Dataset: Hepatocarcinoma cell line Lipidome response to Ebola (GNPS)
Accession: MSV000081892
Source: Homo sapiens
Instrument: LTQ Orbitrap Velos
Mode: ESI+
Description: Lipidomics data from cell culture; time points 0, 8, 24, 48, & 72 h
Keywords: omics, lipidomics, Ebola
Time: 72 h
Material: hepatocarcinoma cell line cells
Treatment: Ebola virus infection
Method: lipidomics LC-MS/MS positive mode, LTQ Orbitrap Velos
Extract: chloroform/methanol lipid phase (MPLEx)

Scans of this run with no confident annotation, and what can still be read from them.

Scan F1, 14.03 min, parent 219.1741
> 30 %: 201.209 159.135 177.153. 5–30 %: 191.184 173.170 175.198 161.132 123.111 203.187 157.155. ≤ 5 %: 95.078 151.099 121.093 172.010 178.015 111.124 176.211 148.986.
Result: Best ion formula, uncertain: C15H23O+. This scan alone may not settle the call. Much of the strong signal is not assigned to this ion.

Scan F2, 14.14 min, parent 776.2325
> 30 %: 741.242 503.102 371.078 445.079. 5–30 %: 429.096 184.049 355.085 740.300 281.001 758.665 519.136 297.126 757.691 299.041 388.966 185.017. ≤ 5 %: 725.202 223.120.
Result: Reads as siloxane background ion. This scan alone may not settle the call. Confidence 0.93.

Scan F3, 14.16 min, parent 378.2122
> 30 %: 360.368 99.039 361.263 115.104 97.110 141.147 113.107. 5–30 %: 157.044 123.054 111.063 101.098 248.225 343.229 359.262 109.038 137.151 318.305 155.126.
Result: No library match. No confident formula.

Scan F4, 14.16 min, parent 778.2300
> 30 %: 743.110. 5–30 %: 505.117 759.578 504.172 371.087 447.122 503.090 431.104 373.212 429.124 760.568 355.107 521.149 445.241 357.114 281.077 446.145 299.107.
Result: Reads as siloxane background ion. This scan alone may not settle the call. Confidence 0.93.

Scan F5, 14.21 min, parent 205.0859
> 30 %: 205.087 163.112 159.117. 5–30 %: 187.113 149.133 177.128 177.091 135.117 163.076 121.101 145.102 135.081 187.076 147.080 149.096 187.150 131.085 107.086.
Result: Best ion formula, uncertain: C12H13O3+. This scan alone may not settle the call.

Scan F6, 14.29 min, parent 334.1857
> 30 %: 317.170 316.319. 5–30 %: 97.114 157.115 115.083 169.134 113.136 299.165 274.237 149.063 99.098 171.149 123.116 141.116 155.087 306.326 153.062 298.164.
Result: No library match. No confident formula. Neutral losses: 2 H2O to 298.164. Small ions: 169.134 C9H17N2O+.

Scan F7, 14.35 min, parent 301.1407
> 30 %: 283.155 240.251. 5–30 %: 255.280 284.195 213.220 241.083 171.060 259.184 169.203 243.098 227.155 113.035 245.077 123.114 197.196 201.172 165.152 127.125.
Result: Best ion formula, uncertain: C16H22NaO4+. Much of the strong signal is not assigned to this ion.

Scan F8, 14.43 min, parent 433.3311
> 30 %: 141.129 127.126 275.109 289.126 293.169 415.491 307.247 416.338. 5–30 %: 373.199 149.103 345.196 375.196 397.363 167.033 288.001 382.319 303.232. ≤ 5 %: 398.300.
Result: Best ion formula, uncertain: C27H45O4+. This scan alone may not settle the call. Much of the strong signal is not assigned to this ion.

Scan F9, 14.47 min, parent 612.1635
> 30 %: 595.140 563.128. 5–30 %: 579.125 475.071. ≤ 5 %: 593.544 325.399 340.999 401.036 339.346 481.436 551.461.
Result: Reads as siloxane background ion. This scan alone may not settle the call. Confidence 0.93.

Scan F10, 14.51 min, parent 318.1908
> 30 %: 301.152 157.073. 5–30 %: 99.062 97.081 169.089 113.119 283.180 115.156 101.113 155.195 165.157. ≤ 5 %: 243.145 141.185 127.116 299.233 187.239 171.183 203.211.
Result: Ion formula C15H28NO6+; adduct and structure open. This scan alone may not settle the call.

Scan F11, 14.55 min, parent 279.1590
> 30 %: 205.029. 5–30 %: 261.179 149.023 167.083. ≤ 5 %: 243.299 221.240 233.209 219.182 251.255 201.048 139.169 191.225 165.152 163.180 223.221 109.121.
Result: Ion formula C16H23O4+; adduct and structure open. This scan alone may not settle the call. Much of the strong signal is not assigned to this ion.

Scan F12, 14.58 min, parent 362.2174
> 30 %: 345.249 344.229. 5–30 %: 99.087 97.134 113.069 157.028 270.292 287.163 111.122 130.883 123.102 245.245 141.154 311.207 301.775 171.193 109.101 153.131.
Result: Ion formula C17H32NO7+; adduct and structure open. This scan alone may not settle the call. Much of the strong signal is not assigned to this ion.

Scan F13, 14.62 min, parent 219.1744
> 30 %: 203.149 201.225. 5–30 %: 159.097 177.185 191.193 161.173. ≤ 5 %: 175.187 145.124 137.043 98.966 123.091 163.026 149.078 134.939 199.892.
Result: Best ion formula, uncertain: C15H23O+. This scan alone may not settle the call. Much of the strong signal is not assigned to this ion.

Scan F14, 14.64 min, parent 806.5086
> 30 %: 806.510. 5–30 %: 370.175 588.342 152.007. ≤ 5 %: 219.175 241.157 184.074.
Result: [M+Na]+ of C48H69N3O6; a weak lead is CC(C)Cc1cc(Cn2c(=O)n(Cc3cc(CC(C)C)c(O)c(C(C)(C)C)c3)c(=O)n(Cc3cc(CC(C)C)c(O)c(C(C)(C)C)c3)c2=O)cc(C(C)(C)C)c1O or something close to it. Confidence 0.51.
Candidates for C48H69N3O6 [M+Na]+, with the chance of each: Irganox 3114, CC(C)(C)c1cc(Cn2c(=O)n(Cc3cc(C(C)(C)C)c(O)c(C(C)(C)C)c3)c(=O)n(Cc3cc(C(C)(C)C)c(O)c(C(C)(C)C)c3)c2=O)cc(C(C)(C)C)c1O (0.30); CC(C)Cc1cc(Cn2c(=O)n(Cc3cc(CC(C)C)c(O)c(C(C)(C)C)c3)c(=O)n(Cc3cc(CC(C)C)c(O)c(C(C)(C)C)c3)c2=O)cc(C(C)(C)C)c1O (0.03); other (0.67)
Annotated peaks: 152.007: C3H3N3NaO3+; 184.074: C10H11NNaO+; 219.175: C15H23O+; 241.157: C15H22NaO+; 370.175: C18H25N3NaO4+; 806.510: C48H69N3NaO6+ (precursor)

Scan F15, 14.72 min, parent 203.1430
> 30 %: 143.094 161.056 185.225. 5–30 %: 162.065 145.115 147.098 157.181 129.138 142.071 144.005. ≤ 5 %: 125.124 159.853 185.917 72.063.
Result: Best ion formula, uncertain: C14H19O+. This scan alone may not settle the call. Much of the strong signal is not assigned to this ion.

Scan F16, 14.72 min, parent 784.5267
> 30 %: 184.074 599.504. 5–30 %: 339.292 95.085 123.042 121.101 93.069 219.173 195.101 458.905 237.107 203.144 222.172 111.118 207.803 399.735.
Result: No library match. No confident formula. Small ions: 121.101 C9H13+, 95.085 C7H11+, 93.069 C7H9+.

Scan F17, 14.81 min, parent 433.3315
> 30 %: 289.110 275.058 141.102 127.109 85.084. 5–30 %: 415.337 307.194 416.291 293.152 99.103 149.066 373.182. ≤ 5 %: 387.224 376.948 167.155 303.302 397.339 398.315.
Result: Best ion formula, uncertain: C27H45O4+. This scan alone may not settle the call. Much of the strong signal is not assigned to this ion.

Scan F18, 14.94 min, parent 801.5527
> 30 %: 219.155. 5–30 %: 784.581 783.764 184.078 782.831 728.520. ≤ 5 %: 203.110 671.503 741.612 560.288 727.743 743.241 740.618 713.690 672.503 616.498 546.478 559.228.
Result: Best ion formula, uncertain: C48H73N4O6+. Another ion of the same compound would help confirm this. Much of the strong signal is not assigned to this ion.

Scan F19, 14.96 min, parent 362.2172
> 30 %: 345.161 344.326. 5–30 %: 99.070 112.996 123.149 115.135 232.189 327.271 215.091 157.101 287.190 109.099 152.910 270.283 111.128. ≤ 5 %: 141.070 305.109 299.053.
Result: Ion formula C17H32NO7+; adduct and structure open. This scan alone may not settle the call. Much of the strong signal is not assigned to this ion.

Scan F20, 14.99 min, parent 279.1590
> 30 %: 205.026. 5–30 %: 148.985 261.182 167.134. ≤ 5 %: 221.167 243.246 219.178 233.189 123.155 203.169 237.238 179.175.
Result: Ion formula C16H23O4+; adduct and structure open. This scan alone may not settle the call. Much of the strong signal is not assigned to this ion.

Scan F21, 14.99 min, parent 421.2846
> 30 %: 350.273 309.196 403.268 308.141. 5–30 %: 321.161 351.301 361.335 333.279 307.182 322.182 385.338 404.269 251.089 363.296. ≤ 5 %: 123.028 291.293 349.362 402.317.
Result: Ion C27H37N2O2+, likely [M+H]+ of C27H36N2O2; structure open. Confidence 0.79.
Annotated peaks: 307.182: C20H23N2O+; 309.196: C20H25N2O+; 321.161: C20H21N2O2+; 322.182: C21H24NO2+ (C6H13N lost); 350.273: C24H34N2+•

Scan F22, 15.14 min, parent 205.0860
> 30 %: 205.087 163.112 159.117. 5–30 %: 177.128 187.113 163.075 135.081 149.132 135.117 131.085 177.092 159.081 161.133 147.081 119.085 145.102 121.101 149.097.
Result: Best ion formula, uncertain: C12H13O3+. This scan alone may not settle the call.

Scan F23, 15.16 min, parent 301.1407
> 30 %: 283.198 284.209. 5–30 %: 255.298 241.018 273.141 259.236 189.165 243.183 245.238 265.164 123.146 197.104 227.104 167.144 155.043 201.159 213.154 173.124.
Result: Best ion formula, uncertain: C16H22NaO4+. Much of the strong signal is not assigned to this ion.

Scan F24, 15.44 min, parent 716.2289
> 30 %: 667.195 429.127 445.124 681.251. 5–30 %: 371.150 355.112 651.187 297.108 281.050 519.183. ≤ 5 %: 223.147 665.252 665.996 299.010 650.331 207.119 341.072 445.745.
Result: Reads as siloxane background ion. This scan alone may not settle the call. Confidence 0.93.

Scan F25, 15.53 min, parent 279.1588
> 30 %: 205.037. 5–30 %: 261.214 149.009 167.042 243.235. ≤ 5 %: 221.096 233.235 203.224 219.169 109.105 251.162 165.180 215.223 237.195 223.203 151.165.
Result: Ion formula C16H23O4+; adduct and structure open. This scan alone may not settle the call. Much of the strong signal is not assigned to this ion.
